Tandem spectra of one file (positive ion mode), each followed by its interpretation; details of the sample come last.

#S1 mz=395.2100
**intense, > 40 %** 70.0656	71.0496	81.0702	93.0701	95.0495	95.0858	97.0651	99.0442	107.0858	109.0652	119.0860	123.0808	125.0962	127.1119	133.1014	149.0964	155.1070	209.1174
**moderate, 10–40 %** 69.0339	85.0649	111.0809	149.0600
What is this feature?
Low-mass fragments fit 155.1070 C9H15O2+, 149.0964 C10H13O+, 133.1014 C10H13+, 127.1119 C8H15O+, 125.0962 C8H13O+, 123.0808 C8H11O+, 119.0860 C9H11+, 111.0809 C7H11O+, 109.0652 C7H9O+, 107.0858 C8H11+, 99.0442 C5H7O2+, 97.0651 C6H9O+, 95.0858 C7H11+, 95.0495 C6H7O+, 93.0701 C7H9+, 85.0649 C5H9O+, 81.0702 C6H9+, 71.0496 C4H7O+, 70.0656 C4H8N+, 69.0339 C4H5O+. Commonly read as 70.0656 (proline immonium), though other structures fit. No formula scored well. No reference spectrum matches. tR 251 s.

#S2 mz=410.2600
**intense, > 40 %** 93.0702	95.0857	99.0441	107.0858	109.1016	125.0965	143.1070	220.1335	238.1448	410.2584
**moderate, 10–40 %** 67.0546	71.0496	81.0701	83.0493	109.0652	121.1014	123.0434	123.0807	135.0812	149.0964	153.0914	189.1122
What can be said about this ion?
Low-mass fragments fit 149.0964 C10H13O+, 143.1070 C8H15O2+, 135.0812 C9H11O+, 125.0965 C8H13O+, 123.0807 C8H11O+, 121.1014 C9H13+, 109.1016 C8H13+, 109.0652 C7H9O+, 107.0858 C8H11+, 99.0441 C5H7O2+, 95.0857 C7H11+, 93.0702 C7H9+, 83.0493 C5H7O+, 81.0701 C6H9+, 71.0496 C4H7O+, 67.0546 C5H7+. No formula scored well. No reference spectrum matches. tR 269 s.

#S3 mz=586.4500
**intense, > 40 %** 89.0599 [C4H9O2+]	133.0862 [C6H13O3+]
**moderate, 10–40 %** 57.0705 [C4H9+]	71.0860 [C5H11+]	85.1014 [C6H13+]	87.0441 [C4H7O2+]	177.1127 [C8H17O4+]
**faint, ≤ 10 %** 67.0546	69.0701	73.0652 [C4H9O+]	76.8751	81.0701 [C6H9+]	83.0859 [C6H11+]	93.0699	97.1014 [C7H13+]	105.0337	117.0912 [C6H13O2+]	125.0965	163.0757	447.3472	457.9164
Identity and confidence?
Tentatively CCCCCCCCCCCOCCOCCOCCOCCOCCOCCOCCOCCOCCO or a related isomer (C29H60O10, [M+NH4]+). Class: Organooxygen compounds. tR 382 s.
Structure candidates for C29H60O10 [M+NH4]+, most likely first: CCCCCCCCCCCOCCOCCOCCOCCOCCOCCOCCOCCOCCO 0.60; not listed 0.40

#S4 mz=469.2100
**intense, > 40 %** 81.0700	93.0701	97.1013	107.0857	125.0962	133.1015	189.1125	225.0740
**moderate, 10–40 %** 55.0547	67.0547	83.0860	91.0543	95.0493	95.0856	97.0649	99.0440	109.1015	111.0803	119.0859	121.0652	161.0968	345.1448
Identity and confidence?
Low-mass fragments fit 133.1015 C10H13+, 125.0962 C8H13O+, 121.0652 C8H9O+, 119.0859 C9H11+, 109.1015 C8H13+, 107.0857 C8H11+, 99.0440 C5H7O2+, 97.1013 C7H13+, 97.0649 C6H9O+, 95.0856 C7H11+, 95.0493 C6H7O+, 93.0701 C7H9+, 91.0543 C7H7+, 83.0860 C6H11+, 81.0700 C6H9+, 67.0547 C5H7+, 55.0547 C4H7+. Commonly read as 91.0543 (benzyl or tropylium), though other structures fit. Tentative formulas, best first: C20H37O10S+ (score 0.18, explains 95%). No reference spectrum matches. tR 240 s.

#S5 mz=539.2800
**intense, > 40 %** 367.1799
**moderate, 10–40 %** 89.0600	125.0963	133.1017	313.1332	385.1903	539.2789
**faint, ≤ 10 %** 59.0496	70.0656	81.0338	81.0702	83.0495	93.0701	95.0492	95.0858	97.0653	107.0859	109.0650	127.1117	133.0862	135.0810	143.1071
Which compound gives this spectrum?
Low-mass fragments fit 143.1071 C8H15O2+, 135.0810 C9H11O+, 133.1017 C10H13+, 133.0862 C6H13O3+, 127.1117 C8H15O+, 125.0963 C8H13O+, 109.0650 C7H9O+, 107.0859 C8H11+, 97.0653 C6H9O+, 95.0858 C7H11+, 95.0492 C6H7O+, 93.0701 C7H9+, 89.0600 C4H9O2+, 83.0495 C5H7O+, 81.0702 C6H9+, 81.0338 C5H5O+, 70.0656 C4H8N+, 59.0496 C3H7O+. Commonly read as 89.0600 (polyethylene glycol unit), though other structures fit. No formula scored well. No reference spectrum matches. tR 238 s.

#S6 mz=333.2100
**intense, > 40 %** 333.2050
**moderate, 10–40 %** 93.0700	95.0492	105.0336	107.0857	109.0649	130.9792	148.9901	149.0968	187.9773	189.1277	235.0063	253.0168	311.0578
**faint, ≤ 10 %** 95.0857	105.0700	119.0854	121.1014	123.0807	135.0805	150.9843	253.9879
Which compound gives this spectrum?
Low-mass fragments fit 123.0807 C8H11O+, 121.1014 C9H13+, 119.0854 C9H11+, 109.0649 C7H9O+, 107.0857 C8H11+, 105.0700 C8H9+, 95.0857 C7H11+, 95.0492 C6H7O+, 93.0700 C7H9+. No formula scored well. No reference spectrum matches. tR 254 s.

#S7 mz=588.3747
**intense, > 40 %** 59.0497 [C3H7O+]
**moderate, 10–40 %** 89.0599 [C4H9O2+]	107.0856 [C8H11+]	125.0963 [C8H13O+]
**faint, ≤ 10 %** 55.0548 [C4H7+]	67.0547 [C5H7+]	71.0495 [C4H7O+]	81.0701 [C6H9+]	85.0654 [C5H9O+]	87.0446 [C4H7O2+]	95.0493 [C6H7O+]	97.0648 [C6H9O+]	97.1014 [C7H13+]	99.0442 [C5H7O2+]	101.0599 [C5H9O2+]	109.0652 [C7H9O+]	117.0701 [C9H9+]	121.1015 [C9H13+]	131.0858 [C10H11+]	133.0866 [C6H13O3+]	143.1071 [C8H15O2+]	227.1287 [C12H19O4+]
Annotation?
Likely formula C30H50O10 ([M+NH4]+, ion C30H54NO10+). tR 357 s.

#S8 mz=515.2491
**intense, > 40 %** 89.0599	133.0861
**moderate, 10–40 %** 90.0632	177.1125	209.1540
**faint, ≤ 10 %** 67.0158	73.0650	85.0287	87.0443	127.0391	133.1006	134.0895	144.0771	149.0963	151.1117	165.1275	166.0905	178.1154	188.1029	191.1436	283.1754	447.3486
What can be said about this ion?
Low-mass fragments fit 165.1275 C11H17O+, 151.1117 C10H15O+, 144.0771 C5H10N3O2+, 133.0861 C6H13O3+, 127.0391 C6H7O3+, 89.0599 C4H9O2+, 87.0443 C4H7O2+. Commonly read as 133.0861 (polyethylene glycol unit), 89.0599 (polyethylene glycol unit), though other structures fit. No formula scored well. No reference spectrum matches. tR 210 s.

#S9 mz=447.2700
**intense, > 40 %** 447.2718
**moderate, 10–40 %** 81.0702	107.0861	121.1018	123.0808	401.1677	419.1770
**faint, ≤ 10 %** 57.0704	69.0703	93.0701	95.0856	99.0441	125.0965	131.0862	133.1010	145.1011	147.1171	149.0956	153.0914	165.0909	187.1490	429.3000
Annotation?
Low-mass fragments fit 147.1171 C11H15+, 145.1011 C11H13+, 133.1010 C10H13+, 131.0862 C10H11+, 125.0965 C8H13O+, 123.0808 C8H11O+, 121.1018 C9H13+, 107.0861 C8H11+, 99.0441 C5H7O2+, 95.0856 C7H11+, 93.0701 C7H9+, 81.0702 C6H9+, 69.0703 C5H9+, 57.0704 C4H9+. No formula scored well. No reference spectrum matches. tR 377 s.

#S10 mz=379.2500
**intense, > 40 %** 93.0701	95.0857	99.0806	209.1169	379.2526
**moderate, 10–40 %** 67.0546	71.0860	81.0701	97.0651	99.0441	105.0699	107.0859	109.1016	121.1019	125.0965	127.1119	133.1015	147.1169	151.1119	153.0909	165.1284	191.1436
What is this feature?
Low-mass fragments fit 151.1119 C10H15O+, 147.1169 C11H15+, 133.1015 C10H13+, 127.1119 C8H15O+, 125.0965 C8H13O+, 121.1019 C9H13+, 109.1016 C8H13+, 107.0859 C8H11+, 105.0699 C8H9+, 99.0806 C6H11O+, 99.0441 C5H7O2+, 97.0651 C6H9O+, 95.0857 C7H11+, 93.0701 C7H9+, 81.0701 C6H9+, 71.0860 C5H11+, 67.0546 C5H7+. Tentative formulas, best first: C19H39O5S+ (score 0.12, explains 87%). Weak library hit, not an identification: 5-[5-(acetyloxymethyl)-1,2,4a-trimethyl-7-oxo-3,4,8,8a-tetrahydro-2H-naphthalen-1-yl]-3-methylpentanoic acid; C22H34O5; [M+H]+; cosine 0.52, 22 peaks. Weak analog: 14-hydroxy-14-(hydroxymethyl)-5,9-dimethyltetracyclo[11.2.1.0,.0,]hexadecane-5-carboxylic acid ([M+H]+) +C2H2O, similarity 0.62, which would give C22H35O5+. tR 315 s.

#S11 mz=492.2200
**intense, > 40 %** 105.0337 [C7H5O+]	149.0600 [C9H9O2+]	163.0756 [C10H11O2+]
**moderate, 10–40 %** 59.0497 [C3H7O+]	71.0495 [C4H7O+]	81.0703 [C6H9+]	89.0599 [C4H9O2+]	93.0701 [C7H9+]	95.0859 [C7H11+]	107.0858 [C8H11+]	109.1015 [C8H13+]	117.0913 [C6H13O2+]	125.0964 [C8H13O+]	127.1120 [C8H15O+]	133.1016 [C10H13+]	149.0242 [C8H5O3+]	159.1171 [C12H15+]	193.0861 [C11H13O3+]
**faint, ≤ 10 %** 71.0861 [C5H11+]	145.1017 [C11H13+]	147.1169 [C11H15+]	163.1124 [C11H15O+]
What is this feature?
Likely formula C25H30O9 ([M+NH4]+, ion C25H34NO9+). Class: Benzene and substituted derivatives. tR 327 s.

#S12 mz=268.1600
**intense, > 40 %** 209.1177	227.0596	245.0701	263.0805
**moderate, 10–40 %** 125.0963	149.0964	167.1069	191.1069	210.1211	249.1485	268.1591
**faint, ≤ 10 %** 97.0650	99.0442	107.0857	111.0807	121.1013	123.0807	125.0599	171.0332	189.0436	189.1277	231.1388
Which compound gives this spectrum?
No formula scored well. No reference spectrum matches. tR 194 s.

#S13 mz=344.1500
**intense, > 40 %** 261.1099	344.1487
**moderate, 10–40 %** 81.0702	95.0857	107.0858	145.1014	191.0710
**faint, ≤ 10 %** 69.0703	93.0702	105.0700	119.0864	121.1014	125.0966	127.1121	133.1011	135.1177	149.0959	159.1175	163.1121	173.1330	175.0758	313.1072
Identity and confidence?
Neutral losses: CH5N to 313.1072. Low-mass fragments fit 173.1330 C13H17+, 163.1121 C11H15O+, 159.1175 C12H15+, 145.1014 C11H13+, 135.1177 C10H15+, 133.1011 C10H13+, 127.1121 C8H15O+, 125.0966 C8H13O+, 121.1014 C9H13+, 107.0858 C8H11+, 105.0700 C8H9+, 95.0857 C7H11+, 93.0702 C7H9+, 81.0702 C6H9+, 69.0703 C5H9+. No formula scored well. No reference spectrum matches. tR 266 s.

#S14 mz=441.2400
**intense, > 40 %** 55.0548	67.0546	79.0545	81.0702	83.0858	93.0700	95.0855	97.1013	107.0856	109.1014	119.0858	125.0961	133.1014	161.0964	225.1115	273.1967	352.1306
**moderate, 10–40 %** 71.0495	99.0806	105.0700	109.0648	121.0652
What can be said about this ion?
Low-mass fragments fit 133.1014 C10H13+, 125.0961 C8H13O+, 121.0652 C8H9O+, 119.0858 C9H11+, 109.1014 C8H13+, 109.0648 C7H9O+, 107.0856 C8H11+, 105.0700 C8H9+, 99.0806 C6H11O+, 97.1013 C7H13+, 95.0855 C7H11+, 93.0700 C7H9+, 83.0858 C6H11+, 81.0702 C6H9+, 79.0545 C6H7+, 71.0495 C4H7O+, 67.0546 C5H7+, 55.0548 C4H7+. Tentative formulas, best first: C25H33N2O5+ (score 0.08, explains 100%). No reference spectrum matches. tR 277 s.

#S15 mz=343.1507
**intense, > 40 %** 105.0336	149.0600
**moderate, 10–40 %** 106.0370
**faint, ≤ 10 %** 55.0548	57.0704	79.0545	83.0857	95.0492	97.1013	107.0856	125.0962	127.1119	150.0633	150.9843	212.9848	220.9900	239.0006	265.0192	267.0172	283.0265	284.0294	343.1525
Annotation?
Low-mass fragments fit 95.0492 C6H7O+, 57.0704 C4H9+. Tentative formulas, best first: C15H23N2O7+ (score 0.08, explains 70%). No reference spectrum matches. tR 346 s.

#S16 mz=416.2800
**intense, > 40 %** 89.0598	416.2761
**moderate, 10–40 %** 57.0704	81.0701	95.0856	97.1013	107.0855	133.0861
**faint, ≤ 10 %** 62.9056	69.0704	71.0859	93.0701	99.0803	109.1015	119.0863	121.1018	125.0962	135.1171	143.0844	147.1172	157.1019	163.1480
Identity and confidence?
Low-mass fragments fit 163.1480 C12H19+, 157.1019 C12H13+, 147.1172 C11H15+, 135.1171 C10H15+, 133.0861 C6H13O3+, 125.0962 C8H13O+, 121.1018 C9H13+, 119.0863 C9H11+, 109.1015 C8H13+, 107.0855 C8H11+, 97.1013 C7H13+, 95.0856 C7H11+, 93.0701 C7H9+, 89.0598 C4H9O2+, 81.0701 C6H9+, 71.0859 C5H11+, 69.0704 C5H9+, 57.0704 C4H9+. Commonly read as 133.0861 (polyethylene glycol unit), 89.0598 (polyethylene glycol unit), though other structures fit. No formula scored well. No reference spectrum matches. tR 450 s.

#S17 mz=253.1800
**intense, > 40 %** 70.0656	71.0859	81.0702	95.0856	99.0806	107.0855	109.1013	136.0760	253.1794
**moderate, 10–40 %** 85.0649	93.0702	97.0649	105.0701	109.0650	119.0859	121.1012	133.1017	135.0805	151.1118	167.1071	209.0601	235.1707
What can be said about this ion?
Neutral losses: H2O to 235.1707. Low-mass fragments fit 151.1118 C10H15O+, 135.0805 C9H11O+, 133.1017 C10H13+, 121.1012 C9H13+, 119.0859 C9H11+, 109.1013 C8H13+, 109.0650 C7H9O+, 107.0855 C8H11+, 105.0701 C8H9+, 99.0806 C6H11O+, 97.0649 C6H9O+, 95.0856 C7H11+, 93.0702 C7H9+, 85.0649 C5H9O+, 81.0702 C6H9+, 71.0859 C5H11+. No formula scored well. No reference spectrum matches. tR 273 s.

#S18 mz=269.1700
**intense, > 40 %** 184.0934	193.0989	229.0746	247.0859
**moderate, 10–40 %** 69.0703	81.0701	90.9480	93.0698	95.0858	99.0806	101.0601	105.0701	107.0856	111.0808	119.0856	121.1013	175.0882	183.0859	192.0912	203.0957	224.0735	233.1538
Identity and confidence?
Low-mass fragments fit 121.1013 C9H13+, 119.0856 C9H11+, 111.0808 C7H11O+, 107.0856 C8H11+, 105.0701 C8H9+, 99.0806 C6H11O+, 95.0858 C7H11+, 93.0698 C7H9+, 81.0701 C6H9+, 69.0703 C5H9+. No formula scored well. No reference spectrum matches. tR 237 s.

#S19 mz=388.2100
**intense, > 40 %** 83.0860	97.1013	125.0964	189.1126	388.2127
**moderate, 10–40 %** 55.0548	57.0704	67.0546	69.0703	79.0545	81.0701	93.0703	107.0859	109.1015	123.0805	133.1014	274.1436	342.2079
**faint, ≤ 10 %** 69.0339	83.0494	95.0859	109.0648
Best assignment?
Low-mass fragments fit 133.1014 C10H13+, 125.0964 C8H13O+, 123.0805 C8H11O+, 109.1015 C8H13+, 109.0648 C7H9O+, 107.0859 C8H11+, 97.1013 C7H13+, 95.0859 C7H11+, 93.0703 C7H9+, 83.0860 C6H11+, 83.0494 C5H7O+, 81.0701 C6H9+, 79.0545 C6H7+, 69.0703 C5H9+, 69.0339 C4H5O+, 67.0546 C5H7+, 57.0704 C4H9+, 55.0548 C4H7+. Tentative formulas, best first: C15H35NO8P+ (score 0.12, explains 92%); C20H31NNaO5+ (score 0.09, explains 95%). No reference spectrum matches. tR 307 s.

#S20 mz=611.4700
**intense, > 40 %** 57.0705 [C4H9+]	71.0860 [C5H11+]	89.0599 [C4H9O2+]	133.0861 [C6H13O3+]
**moderate, 10–40 %** 85.1014 [C6H13+]	177.1124 [C8H17O4+]
**faint, ≤ 10 %** 59.0498	69.0703	69.9418	73.0651	83.0858	87.0443 [C4H7O2+]	99.1170	103.0391 [C4H7O3+]	107.0704	117.0910 [C6H13O2+]	131.0706	428.8047	447.3481
What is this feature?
Tentatively CCCCCCCCCCCCCCOCCOCCOCCOCCOCCOCCOCCOCCOCCO or a related isomer (C32H66O10, [M+H]+). Class: Organooxygen compounds. tR 446 s.
Structure candidates for C32H66O10 [M+H]+, most likely first: CCCCCCCCCCCCCCOCCOCCOCCOCCOCCOCCOCCOCCOCCO 0.56; not listed 0.44

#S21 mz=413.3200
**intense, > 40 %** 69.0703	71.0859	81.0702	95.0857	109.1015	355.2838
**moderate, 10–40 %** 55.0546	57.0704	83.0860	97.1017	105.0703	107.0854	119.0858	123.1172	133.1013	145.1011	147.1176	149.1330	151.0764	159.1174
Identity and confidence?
Low-mass fragments fit 159.1174 C12H15+, 149.1330 C11H17+, 147.1176 C11H15+, 145.1011 C11H13+, 133.1013 C10H13+, 123.1172 C9H15+, 119.0858 C9H11+, 109.1015 C8H13+, 107.0854 C8H11+, 105.0703 C8H9+, 97.1017 C7H13+, 95.0857 C7H11+, 83.0860 C6H11+, 81.0702 C6H9+, 71.0859 C5H11+, 69.0703 C5H9+, 57.0704 C4H9+, 55.0546 C4H7+. No formula scored well. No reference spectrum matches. tR 444 s.

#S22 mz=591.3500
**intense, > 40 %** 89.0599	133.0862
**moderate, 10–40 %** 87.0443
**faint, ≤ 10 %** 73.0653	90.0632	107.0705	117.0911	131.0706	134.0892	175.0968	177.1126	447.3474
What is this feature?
Low-mass fragments fit 133.0862 C6H13O3+, 89.0599 C4H9O2+, 87.0443 C4H7O2+. Commonly read as 133.0862 (polyethylene glycol unit), 89.0599 (polyethylene glycol unit), though other structures fit. Tentative formulas, best first: C31H52NaO9+ (score 0.55, explains 93%); C28H51N2O11+ (score 0.12, explains 88%). The first would be C31H52O9 as [M+Na]+. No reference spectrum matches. tR 422 s.

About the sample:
Sample origin: Homo sapiens
Acquired on: Q Exactive
Extract: 50% ethanol
Swab type: S2
Method: C18 RP-UHPLC Q Exactive positive
Material: feces
Title: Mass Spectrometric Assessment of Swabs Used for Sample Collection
